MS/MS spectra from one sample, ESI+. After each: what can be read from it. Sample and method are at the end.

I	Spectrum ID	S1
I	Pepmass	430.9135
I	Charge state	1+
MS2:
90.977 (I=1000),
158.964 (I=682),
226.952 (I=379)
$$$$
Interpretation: Likely salt cluster ion: C6H6O12Na7+. Elutes at 7.1 min.

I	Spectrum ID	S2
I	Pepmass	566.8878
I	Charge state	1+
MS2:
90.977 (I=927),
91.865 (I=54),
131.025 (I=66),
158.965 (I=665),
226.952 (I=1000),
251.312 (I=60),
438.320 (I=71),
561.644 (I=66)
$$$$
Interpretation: Likely inorganic or metal-containing ion. Elutes at 7.2 min.

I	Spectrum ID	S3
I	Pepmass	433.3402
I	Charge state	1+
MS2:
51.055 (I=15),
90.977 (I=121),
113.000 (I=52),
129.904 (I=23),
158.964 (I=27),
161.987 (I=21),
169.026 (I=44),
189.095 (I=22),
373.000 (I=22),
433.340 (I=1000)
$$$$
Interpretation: Tentative composition C26H45N2O3+. A better scan would help confirm this. Elutes at 7.2 min.

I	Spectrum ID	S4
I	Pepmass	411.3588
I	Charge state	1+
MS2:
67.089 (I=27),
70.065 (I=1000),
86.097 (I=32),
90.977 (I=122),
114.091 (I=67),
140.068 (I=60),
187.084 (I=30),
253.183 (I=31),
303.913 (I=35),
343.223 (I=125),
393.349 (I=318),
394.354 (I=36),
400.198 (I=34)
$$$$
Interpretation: Tentative composition C24H47N2O3+. Elutes at 7.2 min.
Annotated peaks: 393.349 C24H45N2O2+ (H2O lost); 114.091 C6H12NO+; 70.065 C4H8N+

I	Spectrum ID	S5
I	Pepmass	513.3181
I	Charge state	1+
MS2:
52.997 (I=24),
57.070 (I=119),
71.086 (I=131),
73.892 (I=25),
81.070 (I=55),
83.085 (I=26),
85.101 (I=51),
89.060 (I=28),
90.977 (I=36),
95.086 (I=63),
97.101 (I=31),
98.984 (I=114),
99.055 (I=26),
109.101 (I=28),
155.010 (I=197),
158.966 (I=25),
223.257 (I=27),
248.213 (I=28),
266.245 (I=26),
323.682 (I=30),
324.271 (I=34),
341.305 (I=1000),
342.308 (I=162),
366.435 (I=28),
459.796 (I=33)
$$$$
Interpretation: Tentatively the lipid LPG 18:0 (C24H49O9P, [M+H]+). Elutes at 7.2 min.
Annotated peaks: 341.305 C21H41O3+ (C3H9O6P lost); 155.010 C3H8O5P+; 98.984 H4O4P+; 95.086 C7H11+; 85.101 C6H13+; 81.070 C6H9+; 71.086 C5H11+; 57.070 C4H9+

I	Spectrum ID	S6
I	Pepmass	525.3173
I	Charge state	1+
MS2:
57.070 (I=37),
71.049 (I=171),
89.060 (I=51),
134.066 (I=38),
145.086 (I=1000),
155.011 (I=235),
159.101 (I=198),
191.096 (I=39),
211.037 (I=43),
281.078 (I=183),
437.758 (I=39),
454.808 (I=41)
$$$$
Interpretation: Tentative composition C25H50O9P+. Elutes at 7.2 min.
Annotated peaks: 281.078 C10H18O7P+; 211.037 C6H12O6P+; 159.101 C8H15O3+; 155.011 C3H8O5P+; 145.086 C7H13O3+; 89.060 C4H9O2+; 71.049 C4H7O+

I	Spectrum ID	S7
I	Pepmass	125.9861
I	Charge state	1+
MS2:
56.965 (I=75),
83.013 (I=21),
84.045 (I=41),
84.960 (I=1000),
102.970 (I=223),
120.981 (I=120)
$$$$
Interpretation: Likely calcium adduct ion: CaC3H4NO2+. Elutes at 7.2 min.

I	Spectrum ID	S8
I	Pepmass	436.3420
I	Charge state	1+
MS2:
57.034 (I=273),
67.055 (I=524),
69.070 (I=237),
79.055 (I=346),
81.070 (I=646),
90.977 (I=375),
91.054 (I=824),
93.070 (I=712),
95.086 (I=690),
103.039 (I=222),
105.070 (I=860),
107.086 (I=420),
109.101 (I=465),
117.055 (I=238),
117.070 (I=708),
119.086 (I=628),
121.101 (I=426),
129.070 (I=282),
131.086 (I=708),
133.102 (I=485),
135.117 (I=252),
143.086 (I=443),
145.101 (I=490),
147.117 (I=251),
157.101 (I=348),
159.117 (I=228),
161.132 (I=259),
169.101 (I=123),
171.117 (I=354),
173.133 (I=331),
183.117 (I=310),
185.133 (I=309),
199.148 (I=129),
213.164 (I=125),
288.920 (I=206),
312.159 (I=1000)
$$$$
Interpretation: Composition C26H46NO4+; not identified further. Elutes at 7.3 min.
Annotated peaks: 213.164 C16H21+; 199.148 C15H19+; 185.133 C14H17+; 183.117 C14H15+; 173.133 C13H17+; 171.117 C13H15+; 169.101 C13H13+; 161.132 C12H17+; 159.117 C12H15+; 157.101 C12H13+; 147.117 C11H15+; 145.101 C11H13+; 143.086 C11H11+; 135.117 C10H15+; 133.102 C10H13+; 131.086 C10H11+; 129.070 C10H9+; 121.101 C9H13+; 119.086 C9H11+; 117.070 C9H9+; 117.055 C5H9O3+; 109.101 C8H13+; 107.086 C8H11+; 105.070 C8H9+; 103.039 C4H7O3+; 95.086 C7H11+; 93.070 C7H9+; 91.054 C7H7+; 81.070 C6H9+; 79.055 C6H7+; 69.070 C5H9+; 67.055 C5H7+; 57.034 C3H5O+

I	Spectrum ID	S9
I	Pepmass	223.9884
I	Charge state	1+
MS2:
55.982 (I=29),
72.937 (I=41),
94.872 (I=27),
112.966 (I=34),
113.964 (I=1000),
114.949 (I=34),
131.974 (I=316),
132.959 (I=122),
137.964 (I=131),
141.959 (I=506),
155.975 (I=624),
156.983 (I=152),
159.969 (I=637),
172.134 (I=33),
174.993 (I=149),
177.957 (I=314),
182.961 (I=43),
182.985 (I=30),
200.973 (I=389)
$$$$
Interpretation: Likely inorganic or metal-containing ion. Elutes at 7.3 min.

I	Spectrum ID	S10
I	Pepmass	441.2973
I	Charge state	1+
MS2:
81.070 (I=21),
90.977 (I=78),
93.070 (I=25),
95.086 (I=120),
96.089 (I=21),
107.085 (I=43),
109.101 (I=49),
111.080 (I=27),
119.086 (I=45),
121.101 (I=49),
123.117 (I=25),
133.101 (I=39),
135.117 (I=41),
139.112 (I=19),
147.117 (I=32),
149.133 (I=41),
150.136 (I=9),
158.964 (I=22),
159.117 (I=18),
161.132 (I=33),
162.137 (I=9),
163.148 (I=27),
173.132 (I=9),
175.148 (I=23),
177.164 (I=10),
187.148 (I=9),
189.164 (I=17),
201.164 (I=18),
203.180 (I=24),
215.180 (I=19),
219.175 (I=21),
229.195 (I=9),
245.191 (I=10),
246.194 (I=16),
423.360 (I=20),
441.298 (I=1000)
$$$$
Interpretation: Ion C26H42NaO4+, likely [M+Na]+ of C26H42O4; structure open. Elutes at 7.3 min.
Chance of each structure for C26H42O4 [M+Na]+: Maxacalcitol, C=C1C(=CC=C2CCCC3(C)C2CCC3C(C)OCCC(C)(C)O)CC(O)CC1O: 0.31; CC(=O)OC1CCC2(C)C(CCC3C2CCC2(C)C(C(C)CCC(=O)O)CCC32)C1: 0.06; none of these: 0.63
Annotated peaks: 441.298 C26H42NaO4+ (precursor); 245.191 C17H25O+ (C9H17NaO3 lost); 229.195 C17H25+; 219.175 C15H23O+; 215.180 C16H23+; 203.180 C15H23+; 201.164 C15H21+; 189.164 C14H21+; 187.148 C14H19+; 177.164 C13H21+; 175.148 C13H19+; 173.132 C13H17+; 163.148 C12H19+; 161.132 C12H17+; 159.117 C12H15+; 149.133 C11H17+; 147.117 C11H15+; 139.112 C9H15O+; 135.117 C10H15+; 133.101 C10H13+; 123.117 C9H15+; 121.101 C9H13+; 119.086 C9H11+; 111.080 C7H11O+; 109.101 C8H13+; 107.085 C8H11+; 95.086 C7H11+; 93.070 C7H9+; 81.070 C6H9+

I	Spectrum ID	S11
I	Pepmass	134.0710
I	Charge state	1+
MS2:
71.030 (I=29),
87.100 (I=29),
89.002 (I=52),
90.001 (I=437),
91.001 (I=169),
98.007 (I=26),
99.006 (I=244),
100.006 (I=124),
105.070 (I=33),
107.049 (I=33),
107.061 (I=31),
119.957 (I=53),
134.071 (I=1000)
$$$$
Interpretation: Composition C7H8N3+; not identified further. A better scan would help confirm this. Elutes at 7.3 min.

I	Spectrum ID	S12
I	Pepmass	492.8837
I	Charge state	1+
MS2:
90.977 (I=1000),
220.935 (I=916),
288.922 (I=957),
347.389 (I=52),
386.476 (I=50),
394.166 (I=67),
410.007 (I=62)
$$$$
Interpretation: Likely inorganic or metal-containing ion. Elutes at 7.3 min.

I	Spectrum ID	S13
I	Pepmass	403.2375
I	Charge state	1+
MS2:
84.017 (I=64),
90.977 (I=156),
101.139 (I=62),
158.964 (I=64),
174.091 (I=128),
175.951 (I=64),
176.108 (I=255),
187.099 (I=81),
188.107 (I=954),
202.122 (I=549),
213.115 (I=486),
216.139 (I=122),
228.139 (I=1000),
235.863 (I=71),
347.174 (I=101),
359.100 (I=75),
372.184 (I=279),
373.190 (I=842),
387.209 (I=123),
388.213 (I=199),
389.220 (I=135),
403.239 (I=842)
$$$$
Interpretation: Tentative composition C26H31N2O2+. Elutes at 7.3 min.
Annotated peaks: 403.239 C26H31N2O2+ (precursor); 373.190 C24H25N2O2+ (C2H6 lost); 228.139 C15H18NO+ (C11H13NO lost); 216.139 C14H18NO+ (C12H13NO lost); 213.115 C14H15NO+•; 202.122 C13H16NO+; 188.107 C12H14NO+; 176.108 C11H14NO+; 174.091 C11H12NO+

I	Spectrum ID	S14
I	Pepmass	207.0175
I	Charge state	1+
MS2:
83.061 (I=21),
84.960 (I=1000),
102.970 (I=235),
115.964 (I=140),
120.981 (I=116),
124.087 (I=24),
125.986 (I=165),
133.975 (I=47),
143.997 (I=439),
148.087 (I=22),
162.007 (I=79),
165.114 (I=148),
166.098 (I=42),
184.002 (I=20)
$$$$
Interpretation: Likely inorganic or metal-containing ion. Elutes at 7.3 min.

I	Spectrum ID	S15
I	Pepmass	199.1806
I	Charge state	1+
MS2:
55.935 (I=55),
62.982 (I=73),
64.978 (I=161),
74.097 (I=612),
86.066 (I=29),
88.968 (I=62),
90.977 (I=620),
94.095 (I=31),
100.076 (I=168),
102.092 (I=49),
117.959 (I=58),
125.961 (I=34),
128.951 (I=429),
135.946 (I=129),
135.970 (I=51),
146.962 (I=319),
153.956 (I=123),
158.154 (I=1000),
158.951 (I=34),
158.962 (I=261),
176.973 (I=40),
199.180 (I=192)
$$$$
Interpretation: Tentative composition C11H23N2O+. Much of the strong signal is not assigned to this ion. Elutes at 7.4 min.

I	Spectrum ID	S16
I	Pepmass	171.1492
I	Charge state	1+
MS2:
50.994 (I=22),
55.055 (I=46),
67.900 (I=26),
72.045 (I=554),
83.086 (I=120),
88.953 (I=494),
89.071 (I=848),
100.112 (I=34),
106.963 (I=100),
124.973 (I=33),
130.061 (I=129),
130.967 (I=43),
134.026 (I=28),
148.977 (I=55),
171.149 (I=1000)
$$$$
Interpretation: Likely 3-Cyclohexyl-1,1-dimethylurea, CN(C)C(=O)NC1CCCCC1 (C9H18N2O, [M+H]+). Elutes at 7.4 min.
Chance of each structure for C9H18N2O [M+H]+: 3-Cyclohexyl-1,1-dimethylurea, CN(C)C(=O)NC1CCCCC1: 0.74; none of these: 0.26
Annotated peaks: 171.149 C9H19N2O+ (precursor); 89.071 C3H9N2O+ (C6H10 lost); 83.086 C6H11+ from *C1CCCCC1; 72.045 C3H6NO+ (C6H13N lost); 55.055 C4H7+ (C5H12N2O lost)
